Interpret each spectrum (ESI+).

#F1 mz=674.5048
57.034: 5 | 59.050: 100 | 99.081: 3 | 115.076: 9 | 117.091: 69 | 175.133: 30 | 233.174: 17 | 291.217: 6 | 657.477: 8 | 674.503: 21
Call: Likely PPG (11), CC(O)COC(C)COC(C)COC(C)COC(C)COC(C)COC(C)COC(C)COC(C)COC(C)COC(C)CO (C33H68O12, [M+NH4]+). Confidence 0.71. RT = 3.4 min.
Ranked candidates for C33H68O12 [M+NH4]+: PPG (11), CC(O)COC(C)COC(C)COC(C)COC(C)COC(C)COC(C)COC(C)COC(C)COC(C)COC(C)CO: 0.71 | not listed: 0.29
Peaks: 57.034 = C3H5O+ | 59.050 = C3H7O+ | 115.076 = C6H11O2+ | 117.091 = C6H13O2+ | 175.133 = C9H19O3+ | 674.503 = C33H72NO12+ (precursor)

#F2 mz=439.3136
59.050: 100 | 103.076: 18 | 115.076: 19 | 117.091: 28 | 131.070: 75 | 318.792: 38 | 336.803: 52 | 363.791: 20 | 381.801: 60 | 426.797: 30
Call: Fragments with one fitting formula: 131.070 C6H11O3+, 117.091 C6H13O2+, 115.076 C6H11O2+, 103.076 C5H11O2+. RT = 3.4 min

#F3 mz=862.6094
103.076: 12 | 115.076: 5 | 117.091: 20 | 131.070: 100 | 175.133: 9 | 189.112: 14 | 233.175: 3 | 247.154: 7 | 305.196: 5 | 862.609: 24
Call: Ion formula probably C42H88NO16+. Confidence 0.57. RT = 3.5 min.
Ranked candidates for C42H84O16 [M+NH4]+: CC(O)COC(C)COC(C)COC(C)COC(C)COC(C)COC(C)COC(C)COC(C)COC(C)COC(C)COC(C)COC(C)COC(C)C(=O)O (in silico): 0.08 | CC(O)COC(C)COC(C)COC(C)COC(C)COC(C)COC(C)COC(C)COC(C)COC(C)COC(C)COC(C)COC(C)COCCC(=O)O: 0.05 | not listed: 0.87
Peaks: 103.076 = C5H11O2+ | 115.076 = C6H11O2+ | 117.091 = C6H13O2+ | 131.070 = C6H11O3+ | 175.133 = C9H19O3+ | 189.112 = C9H17O4+ | 305.196 = C15H29O6+ | 862.609 = C42H88NO16+ (precursor)

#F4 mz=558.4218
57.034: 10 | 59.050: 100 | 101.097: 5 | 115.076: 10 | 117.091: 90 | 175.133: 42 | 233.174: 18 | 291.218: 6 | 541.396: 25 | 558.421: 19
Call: Likely PPG (9), CC(O)COC(C)COC(C)COC(C)COC(C)COC(C)COC(C)COC(C)COC(C)CO (C27H56O10, [M+NH4]+). Likely class: Organooxygen compounds. Confidence 0.86. RT = 3.5 min.
Ranked candidates for C27H56O10 [M+NH4]+: PPG (9), CC(O)COC(C)COC(C)COC(C)COC(C)COC(C)COC(C)COC(C)COC(C)CO: 0.86 | not listed: 0.14
Peaks: 57.034 = C3H5O+ | 59.050 = C3H7O+ | 101.097 = C6H13O+ | 115.076 = C6H11O2+ | 117.091 = C6H13O2+ | 175.133 = C9H19O3+ | 291.218 = C15H31O5+ | 541.396 = C27H57O10+ (NH3 lost) | 558.421 = C27H60NO10+ (precursor)

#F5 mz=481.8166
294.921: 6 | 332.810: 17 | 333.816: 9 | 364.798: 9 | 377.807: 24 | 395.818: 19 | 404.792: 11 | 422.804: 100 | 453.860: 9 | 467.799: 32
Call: Likely inorganic or metal-containing ion. Confidence 0.80. RT = 3.5 min

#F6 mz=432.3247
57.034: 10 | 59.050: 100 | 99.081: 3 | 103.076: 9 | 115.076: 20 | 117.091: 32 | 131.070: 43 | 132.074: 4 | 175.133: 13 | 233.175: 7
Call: Fragments with one fitting formula: 131.070 C6H11O3+, 117.091 C6H13O2+, 115.076 C6H11O2+, 103.076 C5H11O2+. RT = 3.6 min

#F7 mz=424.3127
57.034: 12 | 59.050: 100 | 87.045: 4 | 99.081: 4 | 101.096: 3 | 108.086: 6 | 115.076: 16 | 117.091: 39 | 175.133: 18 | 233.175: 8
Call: Fragments with one fitting formula: 117.091 C6H13O2+, 115.076 C6H11O2+. RT = 3.6 min

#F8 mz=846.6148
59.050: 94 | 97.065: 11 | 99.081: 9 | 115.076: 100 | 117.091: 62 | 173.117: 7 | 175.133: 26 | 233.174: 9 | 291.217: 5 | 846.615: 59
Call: Ion formula probably C42H88NO15+. Confidence 0.61. RT = 3.6 min.
Ranked candidates for C42H84O15 [M+NH4]+: CC(O)COC(C)COC(C)COC(C)COC(C)COC(C)COC(C)COC(C)COC(C)COC(C)COC(C)COC(C)COC(C)COCC1CO1 (in silico): 0.07 | CC(CO)OCC(C)OCC(C)OCC(C)OCC(C)OCC(C)OCC(C)OCC(C)OCC(C)OCC(C)OCC(C)OCC(C)OCC(C)OCC1CO1 (in silico): 0.03 | not listed: 0.90
Peaks: 59.050 = C3H7O+ | 97.065 = C6H9O+ | 99.081 = C6H11O+ | 115.076 = C6H11O2+ | 117.091 = C6H13O2+ | 175.133 = C9H19O3+ | 291.217 = C15H31O5+ | 846.615 = C42H88NO15+ (precursor)

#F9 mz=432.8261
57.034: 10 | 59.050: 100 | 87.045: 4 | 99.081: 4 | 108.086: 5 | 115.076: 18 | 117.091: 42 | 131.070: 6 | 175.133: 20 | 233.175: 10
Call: Fragments with one fitting formula: 117.091 C6H13O2+, 115.076 C6H11O2+. RT = 3.6 min

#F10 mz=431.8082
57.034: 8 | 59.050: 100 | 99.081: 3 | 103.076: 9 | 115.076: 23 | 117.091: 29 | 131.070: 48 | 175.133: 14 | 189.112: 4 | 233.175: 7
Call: Fragments with one fitting formula: 131.070 C6H11O3+, 117.091 C6H13O2+, 115.076 C6H11O2+, 103.076 C5H11O2+. RT = 3.6 min

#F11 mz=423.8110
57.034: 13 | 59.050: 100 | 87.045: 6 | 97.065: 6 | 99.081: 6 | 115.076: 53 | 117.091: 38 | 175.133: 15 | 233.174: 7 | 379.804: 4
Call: Fragments with one fitting formula: 117.091 C6H13O2+, 115.076 C6H11O2+, 99.081 C6H11O+, 97.065 C6H9O+, 87.045 C4H7O2+. RT = 3.6 min

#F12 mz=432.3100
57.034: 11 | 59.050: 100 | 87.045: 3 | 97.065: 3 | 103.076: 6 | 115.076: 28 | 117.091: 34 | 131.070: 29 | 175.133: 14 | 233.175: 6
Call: Fragments with one fitting formula: 131.070 C6H11O3+, 117.091 C6H13O2+, 115.076 C6H11O2+, 103.076 C5H11O2+. RT = 3.6 min

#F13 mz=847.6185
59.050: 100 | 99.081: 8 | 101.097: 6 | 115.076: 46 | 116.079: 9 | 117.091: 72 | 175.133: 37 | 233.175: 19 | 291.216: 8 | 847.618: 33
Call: Fragments with one fitting formula: 117.091 C6H13O2+, 115.076 C6H11O2+, 101.097 C6H13O+, 99.081 C6H11O+. RT = 3.7 min

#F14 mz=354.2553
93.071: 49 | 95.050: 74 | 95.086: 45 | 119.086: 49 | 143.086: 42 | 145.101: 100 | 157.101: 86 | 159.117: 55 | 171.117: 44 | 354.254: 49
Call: Fragments with one fitting formula: 159.117 C12H15+, 157.101 C12H13+, 119.086 C9H11+, 95.086 C7H11+, 95.050 C6H7O+, 93.071 C7H9+. RT = 3.7 min

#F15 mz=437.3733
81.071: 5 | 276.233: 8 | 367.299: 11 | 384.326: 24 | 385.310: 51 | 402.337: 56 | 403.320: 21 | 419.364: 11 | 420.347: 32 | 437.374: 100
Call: Neutral losses: NH3 to 420.347, H2O to 419.364, H2O + NH3 to 402.337. Fragments with one fitting formula: 81.071 C6H9+. RT = 3.8 min

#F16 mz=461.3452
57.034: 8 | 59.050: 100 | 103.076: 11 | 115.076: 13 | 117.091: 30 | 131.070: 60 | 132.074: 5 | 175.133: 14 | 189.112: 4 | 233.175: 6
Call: Fragments with one fitting formula: 131.070 C6H11O3+, 117.091 C6H13O2+, 115.076 C6H11O2+, 103.076 C5H11O2+. RT = 3.8 min

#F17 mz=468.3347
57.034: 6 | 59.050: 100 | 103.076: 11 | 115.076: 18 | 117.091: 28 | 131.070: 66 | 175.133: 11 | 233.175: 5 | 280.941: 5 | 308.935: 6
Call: Fragments with one fitting formula: 131.070 C6H11O3+, 117.091 C6H13O2+, 115.076 C6H11O2+, 103.076 C5H11O2+. RT = 3.8 min

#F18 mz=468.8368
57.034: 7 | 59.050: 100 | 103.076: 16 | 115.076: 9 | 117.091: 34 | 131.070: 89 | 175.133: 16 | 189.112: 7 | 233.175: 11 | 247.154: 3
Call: Fragments with one fitting formula: 131.070 C6H11O3+, 117.091 C6H13O2+, 115.076 C6H11O2+, 103.076 C5H11O2+. RT = 3.8 min

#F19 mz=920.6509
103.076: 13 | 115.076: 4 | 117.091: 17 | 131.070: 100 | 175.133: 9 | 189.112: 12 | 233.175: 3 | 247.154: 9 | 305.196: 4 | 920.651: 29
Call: Ion formula probably C45H94NO17+. Confidence 0.66. RT = 3.8 min.
Ranked candidates for C45H90O17 [M+NH4]+: CC(O)COC(C)COC(C)COC(C)COC(C)COC(C)COC(C)COC(C)COC(C)COC(C)COC(C)COC(C)COC(C)COC(C)COC(C)C(=O)O (in silico): 0.12 | CC(O)COC(C)COC(C)COC(C)COC(C)COC(C)COC(C)COC(C)COC(C)COC(C)COC(C)COC(C)COC(C)COC(C)COCCC(=O)O: 0.05 | not listed: 0.83
Peaks: 103.076 = C5H11O2+ | 115.076 = C6H11O2+ | 117.091 = C6H13O2+ | 131.070 = C6H11O3+ | 175.133 = C9H19O3+ | 189.112 = C9H17O4+ | 920.651 = C45H94NO17+ (precursor)

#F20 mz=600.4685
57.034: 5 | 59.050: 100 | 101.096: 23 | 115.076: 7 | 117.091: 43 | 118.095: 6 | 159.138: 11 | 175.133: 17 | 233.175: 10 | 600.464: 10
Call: Likely formula C30H62O10 ([M+NH4]+, ion C30H66NO10+). Confidence 0.89. RT = 3.8 min.
Peaks: 57.034 = C3H5O+ | 59.050 = C3H7O+ | 101.096 = C6H13O+ | 115.076 = C6H11O2+ | 117.091 = C6H13O2+ | 159.138 = C9H19O2+ | 175.133 = C9H19O3+ | 233.175 = C12H25O4+ | 600.464 = C30H66NO10+ (precursor)

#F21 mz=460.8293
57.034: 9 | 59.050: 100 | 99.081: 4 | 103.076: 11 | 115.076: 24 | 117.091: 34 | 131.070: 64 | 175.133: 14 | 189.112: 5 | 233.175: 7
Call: Fragments with one fitting formula: 131.070 C6H11O3+, 117.091 C6H13O2+, 115.076 C6H11O2+, 103.076 C5H11O2+. RT = 3.9 min

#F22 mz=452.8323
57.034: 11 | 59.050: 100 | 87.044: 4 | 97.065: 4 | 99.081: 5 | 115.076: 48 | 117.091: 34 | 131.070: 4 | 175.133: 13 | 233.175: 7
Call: Fragments with one fitting formula: 117.091 C6H13O2+, 115.076 C6H11O2+. RT = 3.9 min

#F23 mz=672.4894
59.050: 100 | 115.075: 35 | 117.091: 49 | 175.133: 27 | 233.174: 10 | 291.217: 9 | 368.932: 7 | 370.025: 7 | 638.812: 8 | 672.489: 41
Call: Fragments with one fitting formula: 117.091 C6H13O2+, 115.075 C6H11O2+. RT = 4.0 min

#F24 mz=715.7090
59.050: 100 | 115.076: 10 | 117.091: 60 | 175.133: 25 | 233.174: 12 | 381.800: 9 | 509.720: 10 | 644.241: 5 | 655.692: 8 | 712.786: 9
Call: Fragments with one fitting formula: 117.091 C6H13O2+, 115.076 C6H11O2+. RT = 4.0 min

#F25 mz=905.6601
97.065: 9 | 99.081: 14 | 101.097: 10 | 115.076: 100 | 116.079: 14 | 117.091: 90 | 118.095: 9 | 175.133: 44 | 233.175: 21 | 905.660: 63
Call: Fragments with one fitting formula: 117.091 C6H13O2+, 115.076 C6H11O2+, 101.097 C6H13O+, 99.081 C6H11O+, 97.065 C6H9O+. RT = 4.1 min

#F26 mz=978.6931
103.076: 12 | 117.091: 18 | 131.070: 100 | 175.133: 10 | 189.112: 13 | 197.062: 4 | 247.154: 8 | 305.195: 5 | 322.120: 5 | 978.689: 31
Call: Fragments with one fitting formula: 117.091 C6H13O2+, 103.076 C5H11O2+. RT = 4.1 min

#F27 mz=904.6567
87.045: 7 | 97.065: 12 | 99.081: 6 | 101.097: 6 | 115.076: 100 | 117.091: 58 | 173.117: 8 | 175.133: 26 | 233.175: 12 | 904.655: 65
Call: Fragments with one fitting formula: 117.091 C6H13O2+, 115.076 C6H11O2+, 101.097 C6H13O+, 99.081 C6H11O+, 97.065 C6H9O+, 87.045 C4H7O2+. RT = 4.1 min

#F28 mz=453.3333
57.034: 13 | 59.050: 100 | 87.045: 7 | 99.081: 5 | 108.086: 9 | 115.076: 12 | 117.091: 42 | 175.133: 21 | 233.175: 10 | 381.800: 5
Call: Fragments with one fitting formula: 117.091 C6H13O2+, 115.076 C6H11O2+, 99.081 C6H11O+, 87.045 C4H7O2+. RT = 4.1 min

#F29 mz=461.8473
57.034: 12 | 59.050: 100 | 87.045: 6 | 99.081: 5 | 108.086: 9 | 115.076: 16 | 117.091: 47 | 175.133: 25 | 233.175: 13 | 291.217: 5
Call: Fragments with one fitting formula: 117.091 C6H13O2+, 115.076 C6H11O2+, 99.081 C6H11O+, 87.045 C4H7O2+. RT = 4.1 min

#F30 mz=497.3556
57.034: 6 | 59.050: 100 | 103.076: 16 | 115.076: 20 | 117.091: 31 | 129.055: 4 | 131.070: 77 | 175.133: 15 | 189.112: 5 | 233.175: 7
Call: Fragments with one fitting formula: 131.070 C6H11O3+, 117.091 C6H13O2+, 115.076 C6H11O2+, 103.076 C5H11O2+. RT = 4.2 min

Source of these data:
Sample origin: Natronolimnobius baerhuensis
Acquired on: Q Exactive
Strain: JCM 12253
Material: archaeal cells, intact polar lipids
Project: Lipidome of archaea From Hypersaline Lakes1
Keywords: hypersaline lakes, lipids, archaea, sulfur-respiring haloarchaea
